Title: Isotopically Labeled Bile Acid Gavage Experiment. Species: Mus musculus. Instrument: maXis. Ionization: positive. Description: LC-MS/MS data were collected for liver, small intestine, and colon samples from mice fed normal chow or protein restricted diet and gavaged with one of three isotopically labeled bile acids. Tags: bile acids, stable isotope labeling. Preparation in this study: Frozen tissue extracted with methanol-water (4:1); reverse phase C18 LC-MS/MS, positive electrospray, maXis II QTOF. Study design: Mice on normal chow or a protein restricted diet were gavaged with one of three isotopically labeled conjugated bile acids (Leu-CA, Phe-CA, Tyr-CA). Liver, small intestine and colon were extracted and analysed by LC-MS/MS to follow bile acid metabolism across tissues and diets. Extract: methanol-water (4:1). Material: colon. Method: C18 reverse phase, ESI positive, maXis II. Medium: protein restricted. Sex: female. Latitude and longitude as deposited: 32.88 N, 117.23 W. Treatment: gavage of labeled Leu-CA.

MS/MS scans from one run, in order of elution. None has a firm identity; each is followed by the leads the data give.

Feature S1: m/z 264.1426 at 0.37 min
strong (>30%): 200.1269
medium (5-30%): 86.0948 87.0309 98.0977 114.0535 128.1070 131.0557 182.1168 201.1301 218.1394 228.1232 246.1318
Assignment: Likely formula C11H21NO6 ([M+H]+, ion C11H22NO6+). A better scan would help confirm this.
Fragment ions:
  114.0535: C5H8NO2+ (C6H14O4 lost)
  128.1070: C7H14NO+ (C4H8O5 lost)
  182.1168: C10H16NO2+ (CH6O4 lost)
  200.1269: C10H18NO3+ (CH2O2 + H2O lost)
  246.1318: C11H20NO5+ (H2O lost)

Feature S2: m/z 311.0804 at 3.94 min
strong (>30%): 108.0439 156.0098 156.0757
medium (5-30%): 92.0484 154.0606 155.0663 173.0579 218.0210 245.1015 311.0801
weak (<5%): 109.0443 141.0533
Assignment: Likely Sulfadimethoxine, COc1cc(NS(=O)(=O)c2ccc(N)cc2)nc(OC)n1 (C12H14N4O4S, [M+H]+). Likely class: Benzene and substituted derivatives.
Chance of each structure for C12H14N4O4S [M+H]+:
  79% Sulfadimethoxine, COc1cc(NS(=O)(=O)c2ccc(N)cc2)nc(OC)n1
  9% sulphamoprine, COc1cc(OC)nc(NS(=O)(=O)c2ccc(N)cc2)n1
  5% Sulfadoxine, COc1ncnc(NS(=O)(=O)c2ccc(N)cc2)c1OC
  7% other
Fragment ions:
  92.0484: C6H6N+
  108.0439: C6H6NO+
  141.0533: C7H9O3+ (C5H6N4OS lost)
  154.0606: C6H8N3O2+ (C6H7NO2S lost)
  156.0098: C6H6NO2S+ (C6H9N3O2 lost)
  156.0757: C6H10N3O2+ (C6H5NO2S lost)
  218.0210: C6H8N3O4S+ (C6H7N lost)
  245.1015: C12H13N4O2+ (H2O2S lost)
  311.0801: C12H15N4O4S+ (precursor)

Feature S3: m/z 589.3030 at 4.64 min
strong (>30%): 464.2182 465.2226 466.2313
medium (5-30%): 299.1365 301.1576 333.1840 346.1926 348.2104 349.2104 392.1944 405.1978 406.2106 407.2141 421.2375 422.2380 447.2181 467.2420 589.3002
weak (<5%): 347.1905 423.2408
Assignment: Likely formula C33H40N4O6 ([M+H]+, ion C33H41N4O6+).
Chance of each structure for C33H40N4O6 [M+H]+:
  13% CC=C1C(=CC2=NC(=Cc3[nH]c(CC4NC(=O)C(CC)=C4C)c(C)c3CCC(=O)O)C(CCC(=O)O)=C2C)NC(=O)C1C (in silico)
  87% other
Fragment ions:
  299.1365: C17H19N2O3+
  301.1576: C22H21O+
  333.1840: C23H25O2+
  347.1905: C14H27N4O6+
  348.2104: C15H30N3O6+
  349.2104: C19H29N2O4+
  392.1944: C23H26N3O3+ (C10H15NO3 lost)
  405.1978: C21H29N2O6+ (C12H12N2 lost)
  406.2106: C24H28N3O3+ (C9H13NO3 lost)
  464.2182: C31H30NO3+ (C2H11N3O3 lost)
  465.2226: C28H33O6+ (C5H8N4 lost)
  466.2313: C26H32N3O5+ (C7H9NO lost)
  589.3002: C33H41N4O6+ (precursor)

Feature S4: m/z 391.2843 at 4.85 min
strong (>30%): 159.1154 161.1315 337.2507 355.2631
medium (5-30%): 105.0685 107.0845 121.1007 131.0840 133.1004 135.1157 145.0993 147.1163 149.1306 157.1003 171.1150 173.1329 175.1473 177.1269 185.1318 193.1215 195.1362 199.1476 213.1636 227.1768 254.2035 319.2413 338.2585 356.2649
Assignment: Likely formula C24H38O4 ([M+H]+, ion C24H39O4+).
Chance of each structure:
  16% CC(CCC(=O)O)C1CCC2C3CC(=O)C4CC(O)CCC4(C)C3CCC12C as [M+H]+
  6% 3beta,7beta-Dihydroxychol-5-en-24-oic Acid, CC(CCC(=O)O)C1CCC2C3C(O)C=C4CC(O)CCC4(C)C3CCC12C as [M+H]+
  4% Muricholic acid, CC(CCC(=O)O)C1CCC2C3C(O)C(O)C4CC(O)CCC4(C)C3CCC12C as [M+H-H2O]+
  4% 12alpha-hydroxy-3-oxo-5beta-cholan-24-oate, CC(CCC(=O)O)C1CCC2C3CCC4CC(=O)CCC4(C)C3CC(O)C12C as [M+H]+
  70% other
Fragment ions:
  105.0685: C8H9+
  107.0845: C8H11+
  121.1007: C9H13+
  131.0840: C10H11+
  133.1004: C10H13+
  135.1157: C10H15+
  145.0993: C11H13+
  147.1163: C11H15+
  149.1306: C11H17+
  157.1003: C12H13+
  159.1154: C12H15+
  161.1315: C12H17+
  171.1150: C13H15+
  175.1473: C13H19+
  177.1269: C12H17O+
  185.1318: C14H17+
  193.1215: C12H17O2+ (C12H22O2 lost)
  195.1362: C12H19O2+ (C12H20O2 lost)
  199.1476: C15H19+ (C9H20O4 lost)
  227.1768: C17H23+ (C7H16O4 lost)
  319.2413: C24H31+ (H8O4 lost)
  337.2507: C24H33O+ (3 H2O lost)

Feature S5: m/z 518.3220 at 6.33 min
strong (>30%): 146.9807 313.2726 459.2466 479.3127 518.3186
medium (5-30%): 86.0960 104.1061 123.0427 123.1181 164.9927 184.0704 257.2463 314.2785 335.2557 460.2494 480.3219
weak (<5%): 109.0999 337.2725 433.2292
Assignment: Tentatively the lipid LPC 16:0 (C24H50NO7P, [M+Na]+).
Fragment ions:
  86.0960: C5H12N+
  104.1061: C5H14NO+
  109.0999: C8H13+
  123.0427: C7H7O2+
  146.9807: C2H5NaO4P+
  257.2463: C16H33O2+
  313.2726: C19H37O3+
  335.2557: C21H35O3+ (C3H15NNaO4P lost)
  337.2725: C21H37O3+ (C3H13NNaO4P lost)
  433.2292: C19H39NaO7P+ (C5H11N lost)
  459.2466: C21H41NaO7P+ (C3H9N lost)
  518.3186: C24H50NNaO7P+ (precursor)

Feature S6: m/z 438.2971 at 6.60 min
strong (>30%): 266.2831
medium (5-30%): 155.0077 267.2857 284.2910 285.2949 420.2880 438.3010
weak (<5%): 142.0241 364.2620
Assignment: Tentatively the lipid LPE O-16:1 (C21H44NO6P, [M+H]+). This ion alone may not settle the call.
Fragment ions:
  266.2831: C18H36N+ (C3H9O6P lost)

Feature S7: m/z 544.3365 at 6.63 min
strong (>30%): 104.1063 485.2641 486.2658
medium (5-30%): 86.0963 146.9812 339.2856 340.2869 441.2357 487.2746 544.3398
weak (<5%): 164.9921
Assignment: Composition C26H52NNaO7P+; not identified further.
Fragment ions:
  86.0963: C5H12N+
  104.1063: C5H14NO+
  146.9812: C2H5NaO4P+
  164.9921: C2H7NaO5P+
  441.2357: C21H39NaO6P+ (C5H13NO lost)
  487.2746: C23H45NaO7P+ (C3H7N lost)
  544.3398: C26H52NNaO7P+ (precursor)

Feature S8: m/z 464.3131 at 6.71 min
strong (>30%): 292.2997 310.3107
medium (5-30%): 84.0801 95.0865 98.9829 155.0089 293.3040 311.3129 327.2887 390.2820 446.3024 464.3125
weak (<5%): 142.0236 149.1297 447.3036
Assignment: Composition C23H47NO6P+; not identified further. A better scan would help confirm this.

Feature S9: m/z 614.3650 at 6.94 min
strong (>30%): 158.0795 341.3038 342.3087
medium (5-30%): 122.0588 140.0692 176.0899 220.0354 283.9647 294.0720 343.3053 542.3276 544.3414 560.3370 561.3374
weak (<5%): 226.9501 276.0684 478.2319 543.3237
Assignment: Ranked ion formulas (unconfirmed): C28H57NO11P+, score 0.44. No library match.

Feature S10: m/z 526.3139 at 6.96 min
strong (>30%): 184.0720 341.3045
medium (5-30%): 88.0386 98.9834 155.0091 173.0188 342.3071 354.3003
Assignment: Tentatively the lipid LPS 18:0 (C24H48NO9P, [M+H]+).
Fragment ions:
  88.0386: C3H6NO2+
  98.9834: H4O4P+
  155.0091: C3H8O5P+
  173.0188: C3H10O6P+
  184.0720: C5H15NO4P+
  341.3045: C21H41O3+ (C3H8NO6P lost)

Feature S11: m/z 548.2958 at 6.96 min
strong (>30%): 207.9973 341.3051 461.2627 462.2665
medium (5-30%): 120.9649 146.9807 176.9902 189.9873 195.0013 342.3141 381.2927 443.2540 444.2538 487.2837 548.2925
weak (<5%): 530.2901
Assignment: Tentatively the lipid LPS 18:0 (C24H48NO9P, [M+Na]+).
Fragment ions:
  146.9807: C2H5NaO4P+
  176.9902: C3H7NaO5P+
  189.9873: C3H6NNaO5P+
  195.0013: C3H9NaO6P+
  207.9973: C3H8NNaO6P+
  443.2540: C23H40O6P+ (CH8NNaO3 lost)
  548.2925: C24H48NNaO9P+ (precursor)

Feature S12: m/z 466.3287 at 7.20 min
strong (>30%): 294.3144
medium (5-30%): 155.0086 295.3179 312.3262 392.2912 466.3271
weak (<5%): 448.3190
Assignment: Tentatively the lipid LPE O-18:1 (C23H48NO6P, [M+H]+). This ion alone may not settle the call.
Fragment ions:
  155.0086: C3H8O5P+
  294.3144: C20H40N+ (C3H9O6P lost)
  392.2912: C20H43NO4P+ (C3H6O2 lost)
  466.3271: C23H49NO6P+ (precursor)

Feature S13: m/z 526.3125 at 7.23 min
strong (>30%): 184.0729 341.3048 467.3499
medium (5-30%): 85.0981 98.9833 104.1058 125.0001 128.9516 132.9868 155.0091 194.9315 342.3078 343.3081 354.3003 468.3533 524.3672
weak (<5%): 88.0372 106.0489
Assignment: Tentative composition C24H49NO9P+. A better scan would help confirm this.

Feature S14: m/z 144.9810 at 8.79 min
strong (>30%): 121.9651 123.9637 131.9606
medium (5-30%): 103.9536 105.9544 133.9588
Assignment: Reads as inorganic or metal-containing ion.

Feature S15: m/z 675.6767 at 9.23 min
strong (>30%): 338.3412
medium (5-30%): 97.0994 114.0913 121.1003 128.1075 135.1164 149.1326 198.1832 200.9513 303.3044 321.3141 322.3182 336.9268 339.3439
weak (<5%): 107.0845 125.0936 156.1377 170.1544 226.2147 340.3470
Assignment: Probably FA 22:1 amide, C22H43NO, as [2M+H]+. This ion alone may not settle the call.
Fragment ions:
  107.0845: C8H11+
  114.0913: C6H12NO+
  121.1003: C9H13+
  135.1164: C10H15+
  156.1377: C9H18NO+
  198.1832: C12H24NO+
  226.2147: C14H28NO+
  321.3141: C22H41O+
  338.3412: C22H44NO+

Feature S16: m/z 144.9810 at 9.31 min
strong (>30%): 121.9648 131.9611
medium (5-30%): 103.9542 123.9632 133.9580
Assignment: Reads as inorganic or metal-containing ion.

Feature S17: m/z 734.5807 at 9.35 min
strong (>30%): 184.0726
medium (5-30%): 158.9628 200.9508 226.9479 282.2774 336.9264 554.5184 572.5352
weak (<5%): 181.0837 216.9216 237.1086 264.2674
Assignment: Ranked ion formulas (unconfirmed): C39H81N3O7P+, score 0.23. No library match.

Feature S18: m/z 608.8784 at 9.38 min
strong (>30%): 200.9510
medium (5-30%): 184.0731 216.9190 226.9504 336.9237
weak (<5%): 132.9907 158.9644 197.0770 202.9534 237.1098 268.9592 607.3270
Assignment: Reads as inorganic or metal-containing ion.

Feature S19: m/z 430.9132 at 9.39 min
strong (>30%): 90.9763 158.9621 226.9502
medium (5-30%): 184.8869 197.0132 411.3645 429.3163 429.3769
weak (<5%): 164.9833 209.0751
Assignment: Reads as salt cluster ion (C6H6O12Na7+).
